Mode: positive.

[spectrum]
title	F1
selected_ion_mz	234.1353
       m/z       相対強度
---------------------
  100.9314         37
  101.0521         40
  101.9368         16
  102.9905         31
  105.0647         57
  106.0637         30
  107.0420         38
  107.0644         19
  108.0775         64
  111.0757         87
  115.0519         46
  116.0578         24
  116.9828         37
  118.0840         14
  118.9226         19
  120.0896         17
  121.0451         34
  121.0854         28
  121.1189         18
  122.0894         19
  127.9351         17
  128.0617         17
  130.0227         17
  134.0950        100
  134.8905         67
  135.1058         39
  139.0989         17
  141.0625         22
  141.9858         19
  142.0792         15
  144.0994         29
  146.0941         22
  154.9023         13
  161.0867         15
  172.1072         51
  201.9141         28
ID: No confident match or formula. RT 449 s.

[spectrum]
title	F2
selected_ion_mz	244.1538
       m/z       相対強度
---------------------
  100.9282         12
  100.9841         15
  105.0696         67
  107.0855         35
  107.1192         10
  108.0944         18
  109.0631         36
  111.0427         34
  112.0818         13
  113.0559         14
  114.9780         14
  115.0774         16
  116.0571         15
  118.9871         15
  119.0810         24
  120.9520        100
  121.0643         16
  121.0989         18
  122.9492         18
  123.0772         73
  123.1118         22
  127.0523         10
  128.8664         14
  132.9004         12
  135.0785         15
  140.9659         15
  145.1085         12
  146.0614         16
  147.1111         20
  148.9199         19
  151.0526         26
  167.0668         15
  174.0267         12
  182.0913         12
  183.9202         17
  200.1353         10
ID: Ion C12H22NO4+, likely [M+NH4]+ of C12H18O4; structure open. Much of the strong signal is not assigned to this ion. RT 430 s.

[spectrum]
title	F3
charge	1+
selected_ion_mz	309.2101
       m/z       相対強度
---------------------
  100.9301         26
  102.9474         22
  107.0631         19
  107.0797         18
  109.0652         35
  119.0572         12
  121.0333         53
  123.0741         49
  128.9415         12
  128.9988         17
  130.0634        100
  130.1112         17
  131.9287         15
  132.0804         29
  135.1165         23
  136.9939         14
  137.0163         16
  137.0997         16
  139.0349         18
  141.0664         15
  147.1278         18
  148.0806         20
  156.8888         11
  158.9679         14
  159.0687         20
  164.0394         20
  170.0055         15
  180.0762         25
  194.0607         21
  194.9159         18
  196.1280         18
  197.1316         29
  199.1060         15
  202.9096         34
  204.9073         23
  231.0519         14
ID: Fragments with one fitting formula: 135.1165 C10H15+, 132.0804 C9H10N+. RT 432 s.

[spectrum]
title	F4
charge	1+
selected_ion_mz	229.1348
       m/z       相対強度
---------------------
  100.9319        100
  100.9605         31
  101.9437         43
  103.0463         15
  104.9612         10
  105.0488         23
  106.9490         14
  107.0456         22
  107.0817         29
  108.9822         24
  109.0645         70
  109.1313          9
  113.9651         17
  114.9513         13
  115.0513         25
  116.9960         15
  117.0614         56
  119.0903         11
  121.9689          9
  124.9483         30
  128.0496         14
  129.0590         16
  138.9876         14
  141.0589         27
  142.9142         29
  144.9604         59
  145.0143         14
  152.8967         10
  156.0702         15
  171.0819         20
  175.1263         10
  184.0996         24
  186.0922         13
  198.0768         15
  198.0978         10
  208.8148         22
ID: Fragments with one fitting formula: 128.0496 C9H6N+. RT 440 s.

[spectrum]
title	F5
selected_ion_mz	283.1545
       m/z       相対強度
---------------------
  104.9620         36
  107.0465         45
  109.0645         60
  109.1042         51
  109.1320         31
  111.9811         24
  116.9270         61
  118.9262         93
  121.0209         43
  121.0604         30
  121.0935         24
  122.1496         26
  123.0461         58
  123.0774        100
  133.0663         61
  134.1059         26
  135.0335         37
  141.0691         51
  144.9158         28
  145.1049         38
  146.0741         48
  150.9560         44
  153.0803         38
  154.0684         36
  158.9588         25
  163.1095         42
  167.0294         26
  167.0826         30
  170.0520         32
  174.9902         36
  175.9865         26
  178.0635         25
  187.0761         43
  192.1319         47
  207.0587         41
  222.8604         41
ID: Tentative composition C15H23O5+. Much of the strong signal is not assigned to this ion. RT 413 s.

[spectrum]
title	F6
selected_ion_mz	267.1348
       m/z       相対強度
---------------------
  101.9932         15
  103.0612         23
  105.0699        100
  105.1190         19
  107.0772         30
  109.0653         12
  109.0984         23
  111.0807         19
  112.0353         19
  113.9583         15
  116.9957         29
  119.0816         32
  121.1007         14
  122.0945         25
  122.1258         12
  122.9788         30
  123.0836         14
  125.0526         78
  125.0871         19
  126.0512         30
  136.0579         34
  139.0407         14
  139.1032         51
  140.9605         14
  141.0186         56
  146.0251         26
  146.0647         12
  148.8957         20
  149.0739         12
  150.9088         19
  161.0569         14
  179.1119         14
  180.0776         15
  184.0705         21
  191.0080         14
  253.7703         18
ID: Tentative composition C13H19N2O4+. The call may need more than this one scan. Much of the strong signal is not assigned to this ion. RT 402 s.

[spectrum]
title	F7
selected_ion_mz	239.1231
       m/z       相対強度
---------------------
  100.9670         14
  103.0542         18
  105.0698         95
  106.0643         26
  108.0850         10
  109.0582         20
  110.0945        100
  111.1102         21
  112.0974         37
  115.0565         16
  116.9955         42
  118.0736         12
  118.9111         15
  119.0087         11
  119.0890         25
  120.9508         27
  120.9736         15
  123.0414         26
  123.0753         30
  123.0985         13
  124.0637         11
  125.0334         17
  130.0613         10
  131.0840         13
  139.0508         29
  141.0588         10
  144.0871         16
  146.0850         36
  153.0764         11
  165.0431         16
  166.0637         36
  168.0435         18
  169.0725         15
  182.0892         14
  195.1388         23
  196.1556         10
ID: Fragments with one fitting formula: 105.0698 C8H9+, 103.0542 C8H7+. RT 448 s.

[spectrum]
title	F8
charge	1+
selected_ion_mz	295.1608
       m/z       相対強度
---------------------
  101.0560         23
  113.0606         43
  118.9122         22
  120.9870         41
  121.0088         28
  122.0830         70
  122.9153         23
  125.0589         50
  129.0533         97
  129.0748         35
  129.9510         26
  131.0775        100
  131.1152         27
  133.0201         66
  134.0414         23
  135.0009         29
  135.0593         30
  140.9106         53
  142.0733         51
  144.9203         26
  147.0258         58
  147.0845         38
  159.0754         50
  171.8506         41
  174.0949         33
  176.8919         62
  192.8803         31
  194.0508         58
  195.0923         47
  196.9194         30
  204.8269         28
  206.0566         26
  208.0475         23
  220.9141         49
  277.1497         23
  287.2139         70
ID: Neutral losses: H2O to 277.1497. RT 417 s.

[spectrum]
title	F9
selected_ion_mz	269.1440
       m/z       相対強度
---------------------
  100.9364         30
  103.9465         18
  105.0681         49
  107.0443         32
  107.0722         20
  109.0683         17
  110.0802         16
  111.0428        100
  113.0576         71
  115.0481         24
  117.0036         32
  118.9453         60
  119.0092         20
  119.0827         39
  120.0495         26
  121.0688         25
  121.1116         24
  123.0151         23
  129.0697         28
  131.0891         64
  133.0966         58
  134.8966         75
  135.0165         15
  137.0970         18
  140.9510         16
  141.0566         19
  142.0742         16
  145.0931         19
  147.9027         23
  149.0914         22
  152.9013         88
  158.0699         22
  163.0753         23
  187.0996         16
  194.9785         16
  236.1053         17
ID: Fragments with one fitting formula: 149.0914 C5H13N2O3+, 137.0970 C9H13O+, 133.0966 C5H13N2O2+. RT 421 s.

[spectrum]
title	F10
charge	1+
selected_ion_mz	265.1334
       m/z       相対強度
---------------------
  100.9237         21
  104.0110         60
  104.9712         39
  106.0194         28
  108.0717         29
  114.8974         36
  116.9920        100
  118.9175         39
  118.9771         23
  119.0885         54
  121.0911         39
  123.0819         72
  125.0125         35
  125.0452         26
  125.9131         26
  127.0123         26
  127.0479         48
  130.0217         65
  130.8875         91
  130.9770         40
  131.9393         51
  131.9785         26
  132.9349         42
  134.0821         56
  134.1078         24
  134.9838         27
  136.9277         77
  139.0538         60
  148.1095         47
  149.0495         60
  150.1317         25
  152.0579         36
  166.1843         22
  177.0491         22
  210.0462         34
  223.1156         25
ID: Unassigned. RT 408 s.

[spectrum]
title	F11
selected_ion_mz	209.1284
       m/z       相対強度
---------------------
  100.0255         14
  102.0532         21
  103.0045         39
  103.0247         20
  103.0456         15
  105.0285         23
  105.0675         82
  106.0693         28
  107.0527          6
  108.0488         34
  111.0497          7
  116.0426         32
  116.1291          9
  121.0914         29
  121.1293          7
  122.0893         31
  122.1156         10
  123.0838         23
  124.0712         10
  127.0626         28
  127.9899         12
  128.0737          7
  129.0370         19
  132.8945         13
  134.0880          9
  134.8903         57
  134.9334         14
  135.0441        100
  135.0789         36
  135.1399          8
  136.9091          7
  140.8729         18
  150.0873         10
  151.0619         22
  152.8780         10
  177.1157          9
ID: Tentative composition C11H17N2O2+. Much of the strong signal is not assigned to this ion. RT 396 s.

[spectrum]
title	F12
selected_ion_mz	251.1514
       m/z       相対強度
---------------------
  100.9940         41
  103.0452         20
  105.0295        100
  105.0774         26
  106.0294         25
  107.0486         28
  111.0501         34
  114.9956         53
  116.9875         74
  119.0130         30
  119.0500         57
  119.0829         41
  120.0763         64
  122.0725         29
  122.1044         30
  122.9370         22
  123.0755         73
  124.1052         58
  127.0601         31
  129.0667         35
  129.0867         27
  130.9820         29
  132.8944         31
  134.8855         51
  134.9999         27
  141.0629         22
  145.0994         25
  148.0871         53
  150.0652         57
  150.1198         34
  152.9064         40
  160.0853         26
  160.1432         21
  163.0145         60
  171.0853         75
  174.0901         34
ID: Unassigned. RT 382 s.

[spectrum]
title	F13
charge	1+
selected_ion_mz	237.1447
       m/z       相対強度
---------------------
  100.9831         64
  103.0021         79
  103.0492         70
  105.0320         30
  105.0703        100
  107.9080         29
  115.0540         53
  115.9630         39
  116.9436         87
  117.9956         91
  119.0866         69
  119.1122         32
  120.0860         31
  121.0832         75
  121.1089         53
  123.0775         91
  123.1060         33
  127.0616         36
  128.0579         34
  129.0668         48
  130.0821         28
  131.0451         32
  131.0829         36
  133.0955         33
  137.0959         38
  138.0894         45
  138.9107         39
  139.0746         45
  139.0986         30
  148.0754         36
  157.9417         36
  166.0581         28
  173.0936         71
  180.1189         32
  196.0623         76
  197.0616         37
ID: Fragments with one fitting formula: 119.0866 C9H11+, 103.0492 C3H7N2O2+. RT 384 s.

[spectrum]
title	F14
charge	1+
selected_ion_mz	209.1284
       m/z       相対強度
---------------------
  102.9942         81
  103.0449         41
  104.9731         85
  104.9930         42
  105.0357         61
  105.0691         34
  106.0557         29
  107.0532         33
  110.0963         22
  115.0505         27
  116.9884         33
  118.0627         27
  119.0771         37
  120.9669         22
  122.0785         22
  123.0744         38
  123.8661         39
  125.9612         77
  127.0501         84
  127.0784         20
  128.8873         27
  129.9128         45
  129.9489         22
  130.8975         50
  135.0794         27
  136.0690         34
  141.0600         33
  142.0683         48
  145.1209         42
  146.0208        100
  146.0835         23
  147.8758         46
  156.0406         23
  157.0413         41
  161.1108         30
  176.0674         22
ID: Tentative composition C11H17N2O2+. A better scan would help confirm this. Much of the strong signal is not assigned to this ion. RT 429 s.

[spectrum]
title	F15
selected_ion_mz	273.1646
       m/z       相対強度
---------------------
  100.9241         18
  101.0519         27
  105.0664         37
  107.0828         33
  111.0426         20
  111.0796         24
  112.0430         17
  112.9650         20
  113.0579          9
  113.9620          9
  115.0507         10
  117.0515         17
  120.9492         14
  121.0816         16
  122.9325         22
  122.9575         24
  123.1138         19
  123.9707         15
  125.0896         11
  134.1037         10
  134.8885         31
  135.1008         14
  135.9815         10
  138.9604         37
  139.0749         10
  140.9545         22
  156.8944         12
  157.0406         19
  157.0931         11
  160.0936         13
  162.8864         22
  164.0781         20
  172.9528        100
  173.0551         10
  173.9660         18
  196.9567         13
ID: Fragments with one fitting formula: 135.1008 C6H15O3+. RT 404 s.

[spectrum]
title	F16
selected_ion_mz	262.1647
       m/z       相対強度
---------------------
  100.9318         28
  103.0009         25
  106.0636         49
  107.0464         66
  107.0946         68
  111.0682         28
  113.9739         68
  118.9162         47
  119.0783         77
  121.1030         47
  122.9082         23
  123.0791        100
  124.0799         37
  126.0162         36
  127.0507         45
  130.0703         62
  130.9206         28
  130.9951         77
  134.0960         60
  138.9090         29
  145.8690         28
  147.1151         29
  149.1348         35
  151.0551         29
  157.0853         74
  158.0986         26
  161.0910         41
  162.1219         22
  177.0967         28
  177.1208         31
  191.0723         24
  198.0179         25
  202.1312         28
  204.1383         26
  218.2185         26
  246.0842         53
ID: Tentative composition C12H24NO5+. Much of the strong signal is not assigned to this ion. RT 381 s.

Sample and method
Listed for the study as a whole: rat, mouse
MS platform: 6530 QTOF/MS
Preparation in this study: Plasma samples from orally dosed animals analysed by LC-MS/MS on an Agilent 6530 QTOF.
Time: 4 h
Material: plasma
Project: sildenafil oral dosing in vivo data at rat, mouse
Repository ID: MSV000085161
